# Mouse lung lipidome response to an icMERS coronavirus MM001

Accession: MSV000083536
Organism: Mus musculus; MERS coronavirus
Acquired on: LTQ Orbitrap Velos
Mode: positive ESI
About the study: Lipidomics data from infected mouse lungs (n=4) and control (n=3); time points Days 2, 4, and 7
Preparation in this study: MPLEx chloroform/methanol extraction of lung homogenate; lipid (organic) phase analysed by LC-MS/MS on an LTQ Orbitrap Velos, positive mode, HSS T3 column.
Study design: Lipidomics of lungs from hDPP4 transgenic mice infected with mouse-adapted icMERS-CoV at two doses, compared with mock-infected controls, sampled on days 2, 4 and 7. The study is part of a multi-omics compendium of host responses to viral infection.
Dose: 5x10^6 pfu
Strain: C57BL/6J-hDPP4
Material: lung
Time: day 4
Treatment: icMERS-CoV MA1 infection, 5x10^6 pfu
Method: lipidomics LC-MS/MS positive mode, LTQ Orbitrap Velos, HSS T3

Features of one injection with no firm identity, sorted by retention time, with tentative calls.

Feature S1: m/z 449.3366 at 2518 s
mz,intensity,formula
123.1165,100,C9H15+
109.1010,69,C8H13+
95.0857,52,C7H11+
238.2523,46,C16H32N+
112.0760,41,C6H10NO+
155.0106,37,
97.1011,36,C7H13+
137.1326,32,C10H17+
121.1012,18,C9H13+
149.1336,17,C11H17+
335.9842,17,
228.2150,16,
123.0802,16,C8H11O+
195.1984,15,
366.7545,14,
395.3011,13,C23H41NO4+•
Annotation?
Ion formula probably C26H45N2O4+. A better scan would help confirm this.

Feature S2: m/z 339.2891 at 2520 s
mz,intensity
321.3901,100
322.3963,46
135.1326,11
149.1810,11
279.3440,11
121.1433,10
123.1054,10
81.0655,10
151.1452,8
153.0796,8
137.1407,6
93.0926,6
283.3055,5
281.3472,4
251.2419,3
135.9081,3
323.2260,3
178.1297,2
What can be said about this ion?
Composition C21H39O3+; not identified further. A better scan would help confirm this.

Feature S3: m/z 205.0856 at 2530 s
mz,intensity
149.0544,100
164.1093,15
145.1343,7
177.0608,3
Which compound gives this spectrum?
Ion formula probably C12H13O3+. Some main peaks are unassigned, so the spectrum may be mixed.

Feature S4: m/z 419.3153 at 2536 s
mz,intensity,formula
153.0546,100,C8H9O3+
149.0233,87,C8H5O3+
149.0597,62,C9H9O2+
150.0628,18,
360.8395,13,
401.3914,9,
375.3667,6,
123.1181,6,
141.0545,6,C7H9O3+
401.3486,5,
95.0489,5,C6H7O+
208.1782,4,
265.1387,4,
377.9281,3,
167.0527,3,
147.9068,3,
Identity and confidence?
Ion formula probably C26H43O4+.

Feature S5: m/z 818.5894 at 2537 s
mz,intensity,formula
184.0732,100,C5H15NO4P+
623.5031,33,
313.2734,14,C19H37O3+
98.0601,12,C5H8NO+
385.2736,7,
185.0767,6,
95.0856,6,C7H11+
635.4617,5,C34H68O8P+
196.0364,5,C5H11NO5P+
93.0699,4,C7H9+
109.1011,4,C8H13+
270.0725,4,C8H17NO7P+
91.0542,4,C7H7+
119.0856,4,
131.0856,3,
117.0698,3,
105.0700,3,
481.2319,3,
133.1016,3,
124.9997,3,
145.1008,2,
337.2738,2,
239.2357,2,
482.2298,2,
461.2052,2,
Annotation?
Probably PC 36:2;O2, C44H84NO10P, as [M+H]+.

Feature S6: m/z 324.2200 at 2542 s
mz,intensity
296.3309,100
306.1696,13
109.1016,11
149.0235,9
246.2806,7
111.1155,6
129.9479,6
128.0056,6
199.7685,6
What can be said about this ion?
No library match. Formula: undetermined. Fragments with one fitting formula: 111.1155 C8H15+, 109.1016 C8H13+.

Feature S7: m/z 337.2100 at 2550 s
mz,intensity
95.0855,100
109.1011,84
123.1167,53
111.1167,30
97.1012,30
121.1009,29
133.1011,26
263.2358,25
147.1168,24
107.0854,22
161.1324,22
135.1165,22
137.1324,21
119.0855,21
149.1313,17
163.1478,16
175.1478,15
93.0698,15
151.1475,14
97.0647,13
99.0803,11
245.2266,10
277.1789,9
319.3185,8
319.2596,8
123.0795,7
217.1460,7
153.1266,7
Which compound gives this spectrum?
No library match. Formula candidates: C18H29N2O4+ (95% of fragment height). Fragments with one fitting formula: 163.1478 C12H19+, 161.1324 C12H17+, 147.1168 C11H15+, 137.1324 C10H17+, 135.1165 C10H15+, 133.1011 C10H13+, 123.1167 C9H15+, 121.1009 C9H13+, 119.0855 C9H11+, 111.1167 C8H15+, 109.1011 C8H13+, 107.0854 C8H11+, 97.1012 C7H13+, 95.0855 C7H11+, 93.0698 C7H9+.

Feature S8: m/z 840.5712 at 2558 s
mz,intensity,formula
184.0731,100,C5H15NO4P+
218.0186,96,
657.5046,21,
569.4170,16,
693.4099,16,
120.9661,6,
146.9815,5,
752.4791,4,
623.5035,4,
639.4962,4,
124.9998,3,
190.0232,3,
655.5657,3,
781.4965,3,
104.1069,2,
305.9796,2,
What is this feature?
Probably PC 38:5;O2, C46H82NO10P, as [M+H]+.

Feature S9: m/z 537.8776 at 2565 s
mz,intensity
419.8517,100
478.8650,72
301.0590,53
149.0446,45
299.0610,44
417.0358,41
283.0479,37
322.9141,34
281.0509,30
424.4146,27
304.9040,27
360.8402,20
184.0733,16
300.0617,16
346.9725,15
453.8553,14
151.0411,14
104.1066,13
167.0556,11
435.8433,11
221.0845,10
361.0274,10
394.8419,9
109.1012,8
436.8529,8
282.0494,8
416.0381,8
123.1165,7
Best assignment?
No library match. Formula: undetermined. Fragments with one fitting formula: 123.1165 C9H15+, 109.1012 C8H13+, 104.1066 C5H14NO+.

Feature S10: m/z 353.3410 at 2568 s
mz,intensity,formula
285.2784,100,C18H37O2+ loss of C5H8
230.1393,59,
109.1010,46,C8H13+
95.0854,41,C7H11+
123.1168,35,C9H15+
97.1009,28,C7H13+
111.1169,25,C8H15+
191.1784,23,C14H23+
137.1324,22,C10H17+
151.1480,19,C11H19+
335.3281,16,C23H43O+ loss of H2O
124.0860,14,
149.1322,13,C11H17+
125.1327,12,C9H17+
121.1008,11,C9H13+
125.0956,10,C8H13O+
193.1686,10,
127.1118,8,C8H15O+
265.1395,8,
177.1640,8,C13H21+
135.1162,7,C10H15+
123.0802,7,C8H11O+
108.0814,7,
163.1489,7,C12H19+
317.9038,6,
93.0676,5,
What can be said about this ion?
Likely formula C23H44O2 ([M+H]+, ion C23H45O2+).

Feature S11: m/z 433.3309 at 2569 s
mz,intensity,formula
149.0231,100,C8H5O3+
98.9842,83,
149.0595,15,C9H9O2+
210.9506,13,
208.9525,7,
123.1169,6,C9H15+
109.1009,5,C8H13+
123.0559,5,
118.1218,4,
175.7846,4,
168.8124,3,
412.4735,3,
263.1966,3,
111.1156,3,
379.2289,3,
113.0594,3,
93.0924,3,
241.8585,3,
277.7731,3,
Which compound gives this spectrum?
Ion formula probably C27H45O4+.
Structure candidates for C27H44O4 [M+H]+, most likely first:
  2-O-decyl 1-O-nonyl benzene-1,2-dicarboxylate, CCCCCCCCCCOC(=O)c1ccccc1C(=O)OCCCCCCCCC: 16%
  other: 84%

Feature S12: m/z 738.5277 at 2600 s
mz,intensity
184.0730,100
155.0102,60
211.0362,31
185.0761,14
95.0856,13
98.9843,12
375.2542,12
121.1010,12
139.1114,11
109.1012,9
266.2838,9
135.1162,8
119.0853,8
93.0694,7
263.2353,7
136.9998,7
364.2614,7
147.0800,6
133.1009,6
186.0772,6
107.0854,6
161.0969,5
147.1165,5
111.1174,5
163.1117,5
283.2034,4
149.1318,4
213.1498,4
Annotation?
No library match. Formula candidates: C38H77NO10P+ (95% of fragment height). Fragments with one fitting formula: 147.1165 C11H15+, 133.1009 C10H13+, 121.1010 C9H13+, 119.0853 C9H11+, 111.1174 C8H15+, 109.1012 C8H13+, 107.0854 C8H11+, 95.0856 C7H11+, 93.0694 C7H9+.

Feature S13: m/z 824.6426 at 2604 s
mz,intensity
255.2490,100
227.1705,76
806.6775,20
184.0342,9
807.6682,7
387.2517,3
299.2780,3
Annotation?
Composition C44H90NO12+; not identified further. A better scan would help confirm this. Some main peaks are unassigned, so the spectrum may be mixed.

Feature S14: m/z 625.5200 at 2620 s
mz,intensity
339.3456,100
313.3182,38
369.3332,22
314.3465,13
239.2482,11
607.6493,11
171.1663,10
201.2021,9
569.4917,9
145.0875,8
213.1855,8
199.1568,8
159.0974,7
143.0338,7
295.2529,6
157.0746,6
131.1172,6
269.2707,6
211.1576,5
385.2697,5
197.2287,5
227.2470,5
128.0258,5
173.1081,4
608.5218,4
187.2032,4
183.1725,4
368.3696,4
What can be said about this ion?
Composition C41H69O4+; not identified further. A better scan would help confirm this.

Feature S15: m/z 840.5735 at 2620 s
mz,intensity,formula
184.0730,100,C5H15NO4P+
198.9738,13,
623.5023,12,
124.9998,3,
185.0761,3,
313.2740,2,
Identity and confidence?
Tentatively the lipid PS 40:4 (C46H82NO10P, [M+H]+). A better scan would help confirm this.

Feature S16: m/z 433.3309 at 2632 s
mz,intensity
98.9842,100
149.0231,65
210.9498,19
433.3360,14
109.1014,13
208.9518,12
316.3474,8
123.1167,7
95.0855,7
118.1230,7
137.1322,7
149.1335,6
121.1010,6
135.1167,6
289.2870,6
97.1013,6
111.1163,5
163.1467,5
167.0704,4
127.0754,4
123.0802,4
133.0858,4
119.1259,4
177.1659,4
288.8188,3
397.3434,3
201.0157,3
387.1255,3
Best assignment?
Ion formula probably C27H45O4+.

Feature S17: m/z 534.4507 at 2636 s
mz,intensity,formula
199.1687,100,C12H23O2+
474.8694,33,
106.9077,8,
475.8690,8,
288.9086,8,
368.4236,7,C25H54N+
102.9310,7,
391.3221,7,C25H43O3+
215.2399,6,
247.1546,6,
269.8941,6,
246.9128,6,
Which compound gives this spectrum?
Ion formula probably C33H60NO4+.

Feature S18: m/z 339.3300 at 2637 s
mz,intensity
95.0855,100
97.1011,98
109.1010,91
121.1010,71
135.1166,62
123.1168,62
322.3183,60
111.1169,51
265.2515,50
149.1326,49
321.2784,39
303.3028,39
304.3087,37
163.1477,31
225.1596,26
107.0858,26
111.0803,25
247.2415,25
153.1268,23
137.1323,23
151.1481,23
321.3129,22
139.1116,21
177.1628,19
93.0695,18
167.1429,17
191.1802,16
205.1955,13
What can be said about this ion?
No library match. Formula: undetermined. Fragments with one fitting formula: 137.1323 C10H17+, 135.1166 C10H15+, 123.1168 C9H15+, 121.1010 C9H13+, 111.1169 C8H15+, 109.1010 C8H13+, 107.0858 C8H11+, 97.1011 C7H13+, 95.0855 C7H11+, 93.0695 C7H9+.

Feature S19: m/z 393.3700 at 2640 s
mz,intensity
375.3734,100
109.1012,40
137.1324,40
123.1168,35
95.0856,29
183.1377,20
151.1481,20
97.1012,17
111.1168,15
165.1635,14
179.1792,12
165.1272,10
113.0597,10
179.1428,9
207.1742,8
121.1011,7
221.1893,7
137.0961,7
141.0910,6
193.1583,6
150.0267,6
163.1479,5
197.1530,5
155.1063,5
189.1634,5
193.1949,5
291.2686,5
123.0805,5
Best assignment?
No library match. Formula: undetermined. Fragments with one fitting formula: 165.1635 C12H21+, 163.1479 C12H19+, 151.1481 C11H19+, 137.1324 C10H17+, 123.1168 C9H15+, 121.1011 C9H13+, 111.1168 C8H15+, 109.1012 C8H13+, 97.1012 C7H13+, 95.0856 C7H11+.
